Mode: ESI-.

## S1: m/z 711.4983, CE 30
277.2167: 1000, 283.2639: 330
[M-H]- of C40H73O8P; a weak lead is CCC=CCC=CCC=CCCCCCCCC(=O)OC(COC(=O)CCCCCCCCCCCCCCCCC)COP(=O)(O)OC or something close to it. Class: Glycerophospholipids. Eluted at 607 s.
Structure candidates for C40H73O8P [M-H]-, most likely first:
- CCC=CCC=CCC=CCCCCCCCC(=O)OC(COC(=O)CCCCCCCCCCCCCCCCC)COP(=O)(O)OC: 0.50
- none of these: 0.50

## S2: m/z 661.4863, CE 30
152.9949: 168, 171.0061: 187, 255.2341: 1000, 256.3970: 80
Likely formula C36H71O8P ([M-H]-, ion C36H70O8P-). Class: Glycerophospholipids. The spectrum may be mixed. Eluted at 608 s.

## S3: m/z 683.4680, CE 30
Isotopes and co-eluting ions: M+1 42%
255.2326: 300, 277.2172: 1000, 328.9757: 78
Likely formula C38H69O8P ([M-H]-, ion C38H68O8P-). Class: Glycerophospholipids. Eluted at 609 s.
Structure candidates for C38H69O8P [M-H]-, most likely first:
- CCC=CCC=CCC=CCCCCCCCC(=O)OC(COC(=O)CCCCCCCCCCCCCCC)COP(=O)(O)OC: 0.28
- CCC=CCC=CCC=CCCCCCCCC(=O)OCC(COP(=O)(O)OC)OC(=O)CCCCCCCCCCCCCCC (in silico): 0.04
- none of these: 0.68

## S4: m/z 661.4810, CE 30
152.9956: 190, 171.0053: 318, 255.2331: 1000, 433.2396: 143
Likely formula C36H71O8P ([M-H]-, ion C36H70O8P-). Class: Glycerophospholipids. The spectrum may be mixed. Eluted at 610 s.

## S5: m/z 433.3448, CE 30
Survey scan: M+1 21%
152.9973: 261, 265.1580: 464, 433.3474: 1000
Best ion formula, uncertain: C24H50O4P-. Class: Organic phosphoric acids and derivatives. Eluted at 611 s.
Structure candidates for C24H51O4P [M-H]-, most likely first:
- didodecyl hydrogen phosphate, CCCCCCCCCCCCOP(=O)(O)OCCCCCCCCCCCC: 0.46
- none of these: 0.54

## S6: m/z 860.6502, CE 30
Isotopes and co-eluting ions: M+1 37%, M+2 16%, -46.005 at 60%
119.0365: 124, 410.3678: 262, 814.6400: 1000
Mass differences fit CH2O2 to 814.6400. Composition C47H90NO12-; not identified further. Class: Sphingolipids. Eluted at 611 s.

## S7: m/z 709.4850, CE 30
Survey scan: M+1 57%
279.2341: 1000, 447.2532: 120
Likely formula C40H71O8P ([M-H]-, ion C40H70O8P-). Class: Glycerophospholipids. Eluted at 612 s.
Structure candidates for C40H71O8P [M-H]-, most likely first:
- CCC=CCC=CCC=CCCCCCCCC(=O)OC(COC(=O)CCCCCCCC=CCCCCCCCC)COP(=O)(O)OC: 0.25
- CCC=CCC=CCC=CCCCCCCCCCC(=O)OC(COC(=O)CCCCCCCC=CCCCCCC)COP(=O)(O)OC: 0.07
- CCCCC=CCC=CCCCCCCCC(=O)OCC(COP(=O)(O)OCC)OC(=O)CCCCCCCC=CCC=CCCCCC: 0.06
- CCCC=CCC=CCCCCCCCC(=O)OCC(COP(=O)(O)OCCC)OC(=O)CCCCCCCC=CCC=CCCCCC: 0.04
- none of these: 0.58

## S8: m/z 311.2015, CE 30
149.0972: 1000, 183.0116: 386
Likely formula C21H28O2 ([M-H]-, ion C21H27O2-). Class: Benzene and substituted derivatives. Eluted at 612 s.
Structure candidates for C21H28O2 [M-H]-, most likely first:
- 2-[(3,5-diethyl-2-hydroxyphenyl)methyl]-4,6-diethylphenol, CCc1cc(CC)c(O)c(Cc2cc(CC)cc(CC)c2O)c1: 0.10
- Cc1cc(Cc2cc(C)c(C(C)C)cc2O)c(O)cc1C(C)C: 0.07
- 2-tert-butyl-6-[(3-tert-butyl-2-hydroxyphenyl)methyl]phenol, CC(C)(C)c1cccc(Cc2cccc(C(C)(C)C)c2O)c1O: 0.06
- 4-tert-butyl-2-[(5-tert-butyl-2-hydroxyphenyl)methyl]phenol, CC(C)(C)c1ccc(O)c(Cc2cc(C(C)(C)C)ccc2O)c1: 0.06
- none of these: 0.71

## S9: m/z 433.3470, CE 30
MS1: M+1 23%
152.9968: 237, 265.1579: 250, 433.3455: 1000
Best ion formula, uncertain: C24H50O4P-. Class: Organic phosphoric acids and derivatives. Eluted at 612 s.
Structure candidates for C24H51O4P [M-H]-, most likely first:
- didodecyl hydrogen phosphate, CCCCCCCCCCCCOP(=O)(O)OCCCCCCCCCCCC: 0.46
- none of these: 0.54

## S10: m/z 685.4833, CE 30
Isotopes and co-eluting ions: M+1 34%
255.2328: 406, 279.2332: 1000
Likely formula C38H71O8P ([M-H]-, ion C38H70O8P-). Class: Glycerophospholipids. Eluted at 613 s.
Structure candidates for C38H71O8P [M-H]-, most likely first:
- CCCCCC=CCC=CCCCCCCCC(=O)OC(COC(=O)CCCCCCCCCCCCCCC)COP(=O)(O)OC: 0.30
- CCCCCC=CCC=CCCCCCCCC(=O)OCC(COP(=O)(O)OC)OC(=O)CCCCCCCCCCCCCCC (in silico): 0.04
- none of these: 0.66

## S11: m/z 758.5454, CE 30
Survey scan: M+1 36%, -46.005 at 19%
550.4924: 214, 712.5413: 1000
Composition C41H76NO11-; not identified further. A better scan would help confirm this. Eluted at 613 s.

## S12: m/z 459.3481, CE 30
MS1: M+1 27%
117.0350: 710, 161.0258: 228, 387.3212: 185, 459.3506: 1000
Best ion formula, uncertain: C29H47O4-. A better scan would help confirm this. Eluted at 615 s.
Structure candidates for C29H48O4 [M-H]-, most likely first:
- Eicosanyl caffeate, CCCCCCCCCCCCCCCCCCCCOC(=O)C=Cc1ccc(O)c(O)c1: 0.10
- none of these: 0.90

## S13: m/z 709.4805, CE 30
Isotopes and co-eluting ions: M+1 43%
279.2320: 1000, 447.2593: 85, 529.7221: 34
Likely CCCCCC=CCC=CCCCCCCCC(=O)OCC(COP(=O)(O)OC)OC(=O)CCCCCCCC=CCC=CCCCCC or a close isomer (C40H71O8P, [M-H]-). Class: Glycerophospholipids. Eluted at 616 s.
Structure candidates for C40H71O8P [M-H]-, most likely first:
- CCCCCC=CCC=CCCCCCCCC(=O)OCC(COP(=O)(O)OC)OC(=O)CCCCCCCC=CCC=CCCCCC: 0.28
- CCCCC=CCC=CCCCCCCCC(=O)OCC(COP(=O)(O)OCC)OC(=O)CCCCCCCC=CCC=CCCCCC: 0.10
- CCCC=CCC=CCCCCCCCC(=O)OCC(COP(=O)(O)OCCC)OC(=O)CCCCCCCC=CCC=CCCCCC: 0.05
- none of these: 0.57

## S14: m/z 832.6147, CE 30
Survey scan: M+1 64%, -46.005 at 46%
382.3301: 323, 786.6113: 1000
Composition C45H86NO12-; not identified further. Class: Fatty Acyls. Eluted at 616 s.

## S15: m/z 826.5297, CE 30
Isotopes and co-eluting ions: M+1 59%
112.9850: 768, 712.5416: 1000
Composition C42H77NNaO13-; not identified further. This ion alone may not settle the call. Eluted at 617 s.

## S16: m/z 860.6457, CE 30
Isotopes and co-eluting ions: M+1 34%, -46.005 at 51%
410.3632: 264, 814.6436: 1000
Composition C47H90NO12-; not identified further. Class: Sphingolipids. Eluted at 618 s.

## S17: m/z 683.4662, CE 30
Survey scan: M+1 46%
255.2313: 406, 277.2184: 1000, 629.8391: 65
Likely CCC=CCC=CCC=CCCCCCCCC(=O)OC(COC(=O)CCCCCCCCCCCCCCC)COP(=O)(O)OC or a close isomer (C38H69O8P, [M-H]-). Class: Glycerophospholipids. Eluted at 620 s.
Structure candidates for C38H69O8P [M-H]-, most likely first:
- CCC=CCC=CCC=CCCCCCCCC(=O)OC(COC(=O)CCCCCCCCCCCCCCC)COP(=O)(O)OC: 0.28
- CCC=CCC=CCC=CCCCCCCCC(=O)OC(COC(=O)CCCCCCCCCCCCCC)COP(=O)(O)OCC: 0.04
- none of these: 0.68

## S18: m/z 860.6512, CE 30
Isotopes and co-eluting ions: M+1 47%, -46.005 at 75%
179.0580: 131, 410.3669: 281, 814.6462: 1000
Mass differences fit CH2O2 to 814.6462. Composition C47H90NO12-; not identified further. A better scan would help confirm this. Eluted at 622 s.

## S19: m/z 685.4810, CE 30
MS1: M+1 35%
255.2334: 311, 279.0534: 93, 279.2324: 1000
Likely CCCCCC=CCC=CCCCCCCCC(=O)OC(COC(=O)CCCCCCCCCCCCCCC)COP(=O)(O)OC or a close isomer (C38H71O8P, [M-H]-). Class: Glycerophospholipids. Eluted at 624 s.

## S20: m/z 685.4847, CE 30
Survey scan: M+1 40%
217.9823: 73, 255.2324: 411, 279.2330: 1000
Likely CCCCCC=CCC=CCCCCCCCC(=O)OC(COC(=O)CCCCCCCCCCCCCCC)COP(=O)(O)OC or a close isomer (C38H71O8P, [M-H]-). Eluted at 625 s.
Structure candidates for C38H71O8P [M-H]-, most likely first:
- CCCCCC=CCC=CCCCCCCCC(=O)OC(COC(=O)CCCCCCCCCCCCCCC)COP(=O)(O)OC: 0.47
- none of these: 0.53

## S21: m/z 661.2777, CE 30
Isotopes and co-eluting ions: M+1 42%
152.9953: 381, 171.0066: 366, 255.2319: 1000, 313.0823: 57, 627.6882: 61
Ranked ion formulas (unconfirmed): C34H46O11P- (91% of fragment height). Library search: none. Eluted at 626 s.

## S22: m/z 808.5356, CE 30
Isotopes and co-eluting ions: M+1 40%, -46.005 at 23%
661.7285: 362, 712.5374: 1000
Best ion formula, uncertain: C41H79NO12P-. A better scan would help confirm this. Eluted at 628 s.

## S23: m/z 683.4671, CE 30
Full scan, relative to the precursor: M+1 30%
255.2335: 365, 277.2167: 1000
Likely formula C38H69O8P ([M-H]-, ion C38H68O8P-). Class: Glycerophospholipids. Eluted at 630 s.
Structure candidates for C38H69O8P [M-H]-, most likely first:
- CCC=CCC=CCC=CCCCCCCCC(=O)OC(COC(=O)CCCCCCCCCCCCCCC)COP(=O)(O)OC: 0.28
- CCC=CCC=CCC=CCCCCCCCC(=O)OCC(COP(=O)(O)OC)OC(=O)CCCCCCCCCCCCCCC (in silico): 0.04
- none of these: 0.68

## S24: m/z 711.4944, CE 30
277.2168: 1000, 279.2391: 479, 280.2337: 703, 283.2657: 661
Likely formula C40H73O8P ([M-H]-, ion C40H72O8P-). Class: Glycerophospholipids. Eluted at 631 s.
Structure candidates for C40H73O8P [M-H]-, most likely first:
- CCC=CCC=CCC=CCCCCCCCC(=O)OC(COC(=O)CCCCCCCCCCCCCCCCC)COP(=O)(O)OC: 0.50
- none of these: 0.50

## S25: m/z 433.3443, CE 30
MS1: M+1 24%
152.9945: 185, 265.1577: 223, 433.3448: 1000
Best ion formula, uncertain: C24H50O4P-. Class: Organic phosphoric acids and derivatives. Eluted at 633 s.
Structure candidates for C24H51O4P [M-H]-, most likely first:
- didodecyl hydrogen phosphate, CCCCCCCCCCCCOP(=O)(O)OCCCCCCCCCCCC: 0.46
- none of these: 0.54

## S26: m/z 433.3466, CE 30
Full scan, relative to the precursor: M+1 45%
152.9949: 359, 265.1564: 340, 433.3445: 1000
Best ion formula, uncertain: C24H50O4P-. Eluted at 633 s.

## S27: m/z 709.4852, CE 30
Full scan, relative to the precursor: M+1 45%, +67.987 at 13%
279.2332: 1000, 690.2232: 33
[M-H]- of C40H71O8P; a weak lead is CCCCCC=CCC=CCCCCCCCC(=O)OCC(COP(=O)(O)OC)OC(=O)CCCCCCCC=CCC=CCCCCC or something close to it. Class: Glycerophospholipids. A better scan would help confirm this. Eluted at 634 s.
Structure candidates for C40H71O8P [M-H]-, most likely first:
- CCCCC=CCC=CCCCCCCCC(=O)OCC(COP(=O)(O)OCC)OC(=O)CCCCCCCC=CCC=CCCCCC: 0.10
- CCCCCC=CCC=CCCCCCCCC(=O)OCC(COP(=O)(O)OC)OC(=O)CCCCCCCC=CCC=CCCCCC: 0.08
- CCCC=CCC=CCCCCCCCC(=O)OCC(COP(=O)(O)OCCC)OC(=O)CCCCCCCC=CCC=CCCCCC: 0.05
- none of these: 0.77

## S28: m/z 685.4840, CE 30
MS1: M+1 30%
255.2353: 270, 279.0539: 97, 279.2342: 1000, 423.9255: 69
Likely formula C38H71O8P ([M-H]-, ion C38H70O8P-). Class: Glycerophospholipids. A better scan would help confirm this. Eluted at 635 s.
Structure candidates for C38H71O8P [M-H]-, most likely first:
- CCCCCC=CCC=CCCCCCCCC(=O)OC(COC(=O)CCCCCCCCCCCCCCC)COP(=O)(O)OC: 0.27
- CCCCCC=CCC=CCCCCCCCC(=O)OCC(COP(=O)(O)OC)OC(=O)CCCCCCCCCCCCCCC (in silico): 0.03
- none of these: 0.70

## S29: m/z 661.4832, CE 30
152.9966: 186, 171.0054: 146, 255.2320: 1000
Likely formula C36H71O8P ([M-H]-, ion C36H70O8P-). Class: Glycerophospholipids. The spectrum may be mixed. Eluted at 635 s.

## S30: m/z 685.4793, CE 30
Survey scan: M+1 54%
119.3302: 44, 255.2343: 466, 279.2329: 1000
Likely formula C38H71O8P ([M-H]-, ion C38H70O8P-). Class: Glycerophospholipids. Eluted at 636 s.
Structure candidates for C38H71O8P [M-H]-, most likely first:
- CCCCCC=CCC=CCCCCCCCC(=O)OC(COC(=O)CCCCCCCCCCCCCCC)COP(=O)(O)OC: 0.30
- CCCCCC=CCC=CCCCCCCCC(=O)OCC(COP(=O)(O)OC)OC(=O)CCCCCCCCCCCCCCC (in silico): 0.04
- none of these: 0.66

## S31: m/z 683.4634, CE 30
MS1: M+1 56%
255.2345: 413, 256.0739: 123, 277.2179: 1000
Probably PA 33:0, C36H71O8P, as [M+Na-2H]-. This ion alone may not settle the call. Eluted at 638 s.

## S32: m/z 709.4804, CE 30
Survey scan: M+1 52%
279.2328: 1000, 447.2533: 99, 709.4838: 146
Likely formula C40H71O8P ([M-H]-, ion C40H70O8P-). Class: Glycerophospholipids. Eluted at 639 s.
Structure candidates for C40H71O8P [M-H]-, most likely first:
- CCC=CCC=CCC=CCCCCCCCC(=O)OC(COC(=O)CCCCCCCC=CCCCCCCCC)COP(=O)(O)OC: 0.25
- CCC=CCC=CCC=CCCCCCCCCCC(=O)OC(COC(=O)CCCCCCCC=CCCCCCC)COP(=O)(O)OC: 0.07
- CCCCC=CCC=CCCCCCCCC(=O)OCC(COP(=O)(O)OCC)OC(=O)CCCCCCCC=CCC=CCCCCC: 0.06
- CCCC=CCC=CCCCCCCCC(=O)OCC(COP(=O)(O)OCCC)OC(=O)CCCCCCCC=CCC=CCCCCC: 0.04
- none of these: 0.58

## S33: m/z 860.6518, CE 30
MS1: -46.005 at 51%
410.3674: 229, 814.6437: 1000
Mass differences fit CH2O2 to 814.6437. Composition C47H90NO12-; not identified further. Class: Sphingolipids. Eluted at 640 s.

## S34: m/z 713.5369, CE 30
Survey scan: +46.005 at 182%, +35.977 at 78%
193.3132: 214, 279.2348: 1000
Best ion formula, uncertain: C40H74NO9-. The selected precursor is its M+1 isotope peak. Eluted at 640 s.

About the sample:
Sample origin: Ipomoea batatas
Mass spectrometer: Shimadzu LCMS-9030
Preparation in this study: Leaves ground in liquid nitrogen, extracted with 80% ice-cold methanol, sonicated, centrifuged, filtered (0.22 µm). Reversed-phase C18 UHPLC, Shimadzu LCMS-9030 qTOF, negative mode.
Material: leaves
Method: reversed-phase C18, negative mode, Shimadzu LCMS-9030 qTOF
Strain: Jane
Extract: 80% methanol
This injection: number: 1
Data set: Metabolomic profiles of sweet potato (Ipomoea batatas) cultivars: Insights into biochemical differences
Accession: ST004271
